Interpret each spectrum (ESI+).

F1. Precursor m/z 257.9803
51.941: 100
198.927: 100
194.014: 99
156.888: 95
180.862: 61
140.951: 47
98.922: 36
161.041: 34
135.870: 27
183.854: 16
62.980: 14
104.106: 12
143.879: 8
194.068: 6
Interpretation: Likely inorganic or metal-containing ion. (p = 0.65). Observed at 3.8 min.

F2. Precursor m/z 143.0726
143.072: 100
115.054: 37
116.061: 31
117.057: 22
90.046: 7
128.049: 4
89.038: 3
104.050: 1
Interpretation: Neutral losses: HCN to 116.061. Low-mass fragments fit 128.049 C9H6N+, 115.054 C9H7+, 89.038 C7H5+. Observed at 3.8 min.

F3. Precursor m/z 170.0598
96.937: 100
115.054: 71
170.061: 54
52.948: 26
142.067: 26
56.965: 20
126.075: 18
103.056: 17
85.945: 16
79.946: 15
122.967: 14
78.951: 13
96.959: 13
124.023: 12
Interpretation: Best ion formula, uncertain: C11H8NO+. Some main peaks are unassigned, so the spectrum may be mixed. Observed at 3.9 min.

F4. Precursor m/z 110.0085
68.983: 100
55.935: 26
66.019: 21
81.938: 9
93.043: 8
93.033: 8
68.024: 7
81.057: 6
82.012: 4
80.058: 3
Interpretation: Likely inorganic or metal-containing ion. (p = 0.80). Observed at 4.2 min.

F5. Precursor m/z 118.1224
59.073: 100
58.065: 60 C3H8N+ loss of C3H8O
44.050: 25 C2H6N+ loss of C4H10O
72.081: 11 C4H10N+ loss of C2H6O
100.112: 8 C6H14N+ loss of H2O
45.034: 7 C2H5O+ loss of C4H11N
118.122: 7 C6H16NO+ precursor
72.936: 6
55.054: 6 C4H7+ loss of C2H9NO
74.097: 4
89.936: 4
46.065: 3
71.929: 3
Interpretation: [M+H]+ of C6H15NO; a weak lead is N,N-Diethylethanolamine, CCN(CC)CCO or something close to it. Likely class: Organonitrogen compounds. (p = 0.64). Observed at 4.3 min.
Structure candidates for C6H15NO [M+H]+, most likely first: N,N-Diethylethanolamine, CCN(CC)CCO, p=0.40; none of these, p=0.60

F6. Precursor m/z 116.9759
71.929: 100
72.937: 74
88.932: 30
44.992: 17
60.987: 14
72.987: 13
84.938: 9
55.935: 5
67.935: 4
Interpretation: Likely inorganic or metal-containing ion. (p = 0.80). Observed at 4.3 min.

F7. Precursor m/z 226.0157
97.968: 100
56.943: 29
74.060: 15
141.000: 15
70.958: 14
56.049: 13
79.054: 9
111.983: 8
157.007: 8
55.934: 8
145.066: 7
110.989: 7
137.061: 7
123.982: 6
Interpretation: Likely inorganic or metal-containing ion. (p = 0.80). Observed at 4.4 min.

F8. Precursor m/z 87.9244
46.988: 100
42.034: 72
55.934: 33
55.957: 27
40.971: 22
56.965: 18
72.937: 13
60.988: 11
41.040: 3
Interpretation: Likely inorganic or metal-containing ion. (p = 0.80). Observed at 4.4 min.

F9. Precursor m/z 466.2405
296.129: 100
110.070: 88
291.133: 75 C15H19N2O4+ loss of C5H13N5O2
290.156: 60 C9H20N7O4+ loss of C11H12O2
167.081: 54 C8H11N2O2+
83.061: 52 C4H7N2+
448.223: 51
131.090: 51
230.147: 45
258.142: 44 C9H18N6O3+•
289.171: 39
404.229: 37
298.937: 33
254.107: 31
Interpretation: C20H32N7O6+; most likely C20H31N7O6 as [M+H]+. No structure assigned. A better scan would help confirm this. (p = 0.89). Observed at 4.9 min.

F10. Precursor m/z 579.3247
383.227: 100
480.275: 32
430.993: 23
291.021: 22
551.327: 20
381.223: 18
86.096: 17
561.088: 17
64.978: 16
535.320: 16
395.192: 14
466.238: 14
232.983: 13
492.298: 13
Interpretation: Neutral losses: CO to 551.327. Low-mass fragments fit 86.096 C5H12N+. Observed at 4.9 min.

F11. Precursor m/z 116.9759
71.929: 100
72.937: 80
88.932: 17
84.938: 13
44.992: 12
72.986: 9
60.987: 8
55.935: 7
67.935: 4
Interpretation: Likely inorganic or metal-containing ion. (p = 0.80). Observed at 4.9 min.

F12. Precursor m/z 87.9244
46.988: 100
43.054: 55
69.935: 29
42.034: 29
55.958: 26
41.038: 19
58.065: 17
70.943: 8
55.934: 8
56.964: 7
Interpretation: Likely inorganic or metal-containing ion. (p = 0.80). Observed at 5.0 min.

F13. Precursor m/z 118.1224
59.073: 100
58.066: 60 C3H8N+ loss of C3H8O
44.050: 21 C2H6N+ loss of C4H10O
100.112: 13 C6H14N+ loss of H2O
72.081: 12 C4H10N+ loss of C2H6O
72.937: 8
118.123: 7 C6H16NO+ precursor
74.097: 7 C4H12N+ loss of C2H4O
45.034: 6 C2H5O+ loss of C4H11N
71.930: 6
91.054: 4
Interpretation: [M+H]+ of C6H15NO; a weak lead is N,N-Diethylethanolamine, CCN(CC)CCO or something close to it. Likely class: Organonitrogen compounds. (p = 0.64). Observed at 5.0 min.
Structure candidates for C6H15NO [M+H]+, most likely first: N,N-Diethylethanolamine, CCN(CC)CCO, p=0.40; none of these, p=0.60

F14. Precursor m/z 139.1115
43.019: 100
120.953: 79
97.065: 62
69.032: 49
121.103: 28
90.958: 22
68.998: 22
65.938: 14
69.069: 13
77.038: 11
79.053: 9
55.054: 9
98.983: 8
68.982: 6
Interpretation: The ion is C9H15O+. Observed at 5.4 min.

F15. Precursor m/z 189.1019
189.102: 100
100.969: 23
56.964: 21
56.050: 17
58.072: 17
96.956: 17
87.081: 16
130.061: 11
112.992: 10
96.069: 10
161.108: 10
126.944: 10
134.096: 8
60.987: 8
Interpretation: Best ion formula, uncertain: C11H13N2O+. Observed at 5.6 min.

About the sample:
Organism or sample type: Homo sapiens
Acquired on: 6545 Q-TOF LC/MS
Dose: 5 uL injection
Method: reversed-phase LC
Study: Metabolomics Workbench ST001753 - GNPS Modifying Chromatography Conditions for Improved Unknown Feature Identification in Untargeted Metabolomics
Keywords: GNPS
